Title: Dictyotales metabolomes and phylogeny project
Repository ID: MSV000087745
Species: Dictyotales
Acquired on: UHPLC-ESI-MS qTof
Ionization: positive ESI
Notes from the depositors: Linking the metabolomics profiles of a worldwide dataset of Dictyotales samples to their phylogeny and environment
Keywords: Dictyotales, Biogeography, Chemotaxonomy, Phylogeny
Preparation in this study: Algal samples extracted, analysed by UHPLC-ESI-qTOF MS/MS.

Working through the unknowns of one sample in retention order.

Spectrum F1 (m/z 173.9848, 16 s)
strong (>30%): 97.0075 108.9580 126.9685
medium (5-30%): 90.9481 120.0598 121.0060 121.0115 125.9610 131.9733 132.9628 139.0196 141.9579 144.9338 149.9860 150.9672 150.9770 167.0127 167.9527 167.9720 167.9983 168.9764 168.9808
Likely inorganic or metal-containing ion. Estimated probability 0.65.

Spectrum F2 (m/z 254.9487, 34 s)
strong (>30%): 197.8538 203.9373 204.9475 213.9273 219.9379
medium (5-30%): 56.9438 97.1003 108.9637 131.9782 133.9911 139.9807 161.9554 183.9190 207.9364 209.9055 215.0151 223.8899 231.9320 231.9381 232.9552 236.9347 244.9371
Likely inorganic or metal-containing ion. Estimated probability 0.65.

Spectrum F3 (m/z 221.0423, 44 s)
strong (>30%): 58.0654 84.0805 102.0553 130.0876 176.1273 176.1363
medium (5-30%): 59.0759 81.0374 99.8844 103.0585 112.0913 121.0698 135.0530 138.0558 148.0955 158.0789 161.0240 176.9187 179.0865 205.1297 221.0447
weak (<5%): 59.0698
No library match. Formula: undetermined. Low-mass fragments fit 102.0553 C4H8NO2+, 58.0654 C3H8N+.

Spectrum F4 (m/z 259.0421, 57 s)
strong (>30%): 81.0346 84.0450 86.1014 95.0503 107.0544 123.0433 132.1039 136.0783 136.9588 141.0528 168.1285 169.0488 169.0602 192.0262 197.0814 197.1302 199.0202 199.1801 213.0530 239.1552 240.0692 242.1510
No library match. Formula: undetermined.

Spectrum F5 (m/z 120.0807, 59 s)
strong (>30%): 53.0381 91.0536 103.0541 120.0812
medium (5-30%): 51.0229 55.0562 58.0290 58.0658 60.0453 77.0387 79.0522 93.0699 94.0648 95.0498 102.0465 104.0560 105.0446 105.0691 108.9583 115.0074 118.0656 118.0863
The ion is C8H10N+. A better scan would help confirm this. Estimated probability 0.98.
Peak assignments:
  51.0229 = C4H3+
  53.0381 = C4H5+
  77.0387 = C6H5+
  91.0536 = C7H7+
  93.0699 = C7H9+
  94.0648 = C6H8N+
  103.0541 = C8H7+
  120.0812 = C8H10N+ (precursor)

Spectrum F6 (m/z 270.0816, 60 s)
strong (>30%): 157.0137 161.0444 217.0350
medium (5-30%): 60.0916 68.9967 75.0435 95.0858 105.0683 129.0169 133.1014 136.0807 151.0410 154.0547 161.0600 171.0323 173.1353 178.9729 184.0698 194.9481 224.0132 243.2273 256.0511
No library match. Formula: undetermined. Low-mass fragments fit 133.1014 C10H13+, 95.0858 C7H11+, 75.0435 C3H7O2+.

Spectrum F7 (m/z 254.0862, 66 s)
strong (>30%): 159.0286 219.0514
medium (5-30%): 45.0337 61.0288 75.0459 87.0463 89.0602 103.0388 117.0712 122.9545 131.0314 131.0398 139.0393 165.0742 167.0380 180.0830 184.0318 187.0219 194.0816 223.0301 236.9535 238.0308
Ion formula probably C8H16NO8+. Estimated probability 0.85.
Peak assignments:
  45.0337 = C2H5O+
  61.0288 = C2H5O2+
  89.0602 = C4H9O2+
  103.0388 = C4H7O3+
  139.0393 = C7H7O3+
  159.0286 = C6H7O5+

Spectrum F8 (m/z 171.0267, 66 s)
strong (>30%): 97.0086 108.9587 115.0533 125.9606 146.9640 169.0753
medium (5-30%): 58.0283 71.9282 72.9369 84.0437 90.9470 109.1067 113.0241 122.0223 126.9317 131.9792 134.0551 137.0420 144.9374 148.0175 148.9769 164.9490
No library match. Formula: undetermined.

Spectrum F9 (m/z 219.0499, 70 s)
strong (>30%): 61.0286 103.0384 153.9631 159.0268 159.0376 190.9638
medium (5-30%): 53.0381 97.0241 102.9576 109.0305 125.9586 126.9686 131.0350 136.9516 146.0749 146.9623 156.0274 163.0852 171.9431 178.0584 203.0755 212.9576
Ion formula probably C8H11O7+. A better scan would help confirm this. Much of the strong signal is not assigned to this ion.

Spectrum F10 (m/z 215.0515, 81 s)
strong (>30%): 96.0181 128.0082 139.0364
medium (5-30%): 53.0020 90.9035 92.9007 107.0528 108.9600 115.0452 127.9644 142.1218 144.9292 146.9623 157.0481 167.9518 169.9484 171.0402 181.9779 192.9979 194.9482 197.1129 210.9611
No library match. Formula: undetermined.

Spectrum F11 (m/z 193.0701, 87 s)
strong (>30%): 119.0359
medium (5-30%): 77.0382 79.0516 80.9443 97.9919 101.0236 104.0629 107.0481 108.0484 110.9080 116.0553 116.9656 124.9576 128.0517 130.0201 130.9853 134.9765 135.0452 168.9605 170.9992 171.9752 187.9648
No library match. Formula: undetermined. Low-mass fragments fit 101.0236 C4H5O3+.

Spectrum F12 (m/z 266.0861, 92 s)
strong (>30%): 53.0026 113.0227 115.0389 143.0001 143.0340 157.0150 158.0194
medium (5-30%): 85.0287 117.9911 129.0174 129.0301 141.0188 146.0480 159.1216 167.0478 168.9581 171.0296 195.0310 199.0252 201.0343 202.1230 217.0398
Ion formula probably C9H16NO8+.

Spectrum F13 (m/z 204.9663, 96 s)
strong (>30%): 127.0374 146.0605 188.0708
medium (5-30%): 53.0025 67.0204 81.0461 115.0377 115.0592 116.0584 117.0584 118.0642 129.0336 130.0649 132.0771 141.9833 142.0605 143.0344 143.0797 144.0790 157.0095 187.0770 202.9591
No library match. Formula: undetermined.

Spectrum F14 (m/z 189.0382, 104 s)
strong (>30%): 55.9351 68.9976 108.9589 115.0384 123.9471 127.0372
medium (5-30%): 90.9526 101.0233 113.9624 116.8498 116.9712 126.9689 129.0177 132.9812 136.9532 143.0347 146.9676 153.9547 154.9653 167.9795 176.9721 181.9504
Likely inorganic or metal-containing ion. Estimated probability 0.65.

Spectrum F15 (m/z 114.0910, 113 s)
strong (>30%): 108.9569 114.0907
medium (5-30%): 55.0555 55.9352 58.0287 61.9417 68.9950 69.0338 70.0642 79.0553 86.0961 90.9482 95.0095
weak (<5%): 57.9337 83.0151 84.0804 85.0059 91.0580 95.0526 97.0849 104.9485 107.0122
Likely formula C6H11NO ([M+H]+, ion C6H12NO+).

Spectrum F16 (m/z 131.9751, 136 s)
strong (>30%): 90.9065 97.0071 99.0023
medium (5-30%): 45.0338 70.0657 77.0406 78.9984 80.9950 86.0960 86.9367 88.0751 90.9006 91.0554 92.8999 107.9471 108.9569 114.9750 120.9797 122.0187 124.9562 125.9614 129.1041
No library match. Formula: undetermined.

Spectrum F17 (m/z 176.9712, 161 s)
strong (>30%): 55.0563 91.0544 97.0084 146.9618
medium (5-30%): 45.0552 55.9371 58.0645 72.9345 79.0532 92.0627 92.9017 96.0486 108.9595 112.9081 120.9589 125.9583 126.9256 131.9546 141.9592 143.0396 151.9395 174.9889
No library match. Formula: undetermined. Precursor loses CH2O to 146.9618.

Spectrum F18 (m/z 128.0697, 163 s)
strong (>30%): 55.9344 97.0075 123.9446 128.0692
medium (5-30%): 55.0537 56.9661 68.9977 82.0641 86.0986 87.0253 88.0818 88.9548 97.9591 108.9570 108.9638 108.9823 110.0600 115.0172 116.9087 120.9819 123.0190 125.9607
Ion formula probably C6H10NO2+. A better scan would help confirm this. Much of the strong signal is not assigned to this ion.

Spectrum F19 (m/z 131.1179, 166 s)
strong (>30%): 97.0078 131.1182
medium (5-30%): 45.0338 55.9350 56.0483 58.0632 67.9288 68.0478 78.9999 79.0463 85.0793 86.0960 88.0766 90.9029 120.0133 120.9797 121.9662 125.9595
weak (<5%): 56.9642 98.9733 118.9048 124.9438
Ion formula probably C6H15N2O+. Much of the strong signal is not assigned to this ion.

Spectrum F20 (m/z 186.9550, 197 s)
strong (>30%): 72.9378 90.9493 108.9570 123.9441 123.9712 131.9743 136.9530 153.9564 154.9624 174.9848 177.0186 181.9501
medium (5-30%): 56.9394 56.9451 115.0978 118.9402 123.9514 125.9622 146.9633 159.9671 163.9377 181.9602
Likely inorganic or metal-containing ion. Estimated probability 0.80.

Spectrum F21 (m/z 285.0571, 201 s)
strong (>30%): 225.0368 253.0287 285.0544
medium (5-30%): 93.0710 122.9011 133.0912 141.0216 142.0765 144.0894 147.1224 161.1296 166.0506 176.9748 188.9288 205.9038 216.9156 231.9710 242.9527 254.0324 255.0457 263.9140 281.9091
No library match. Formula: undetermined. Precursor loses C2H4O2 to 225.0368.

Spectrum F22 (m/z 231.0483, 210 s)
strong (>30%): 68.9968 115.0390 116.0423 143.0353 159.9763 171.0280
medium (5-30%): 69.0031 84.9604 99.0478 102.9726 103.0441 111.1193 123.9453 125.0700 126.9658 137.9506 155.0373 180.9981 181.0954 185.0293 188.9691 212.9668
Ion formula probably C9H11O7+. A better scan would help confirm this. Much of the strong signal is not assigned to this ion.
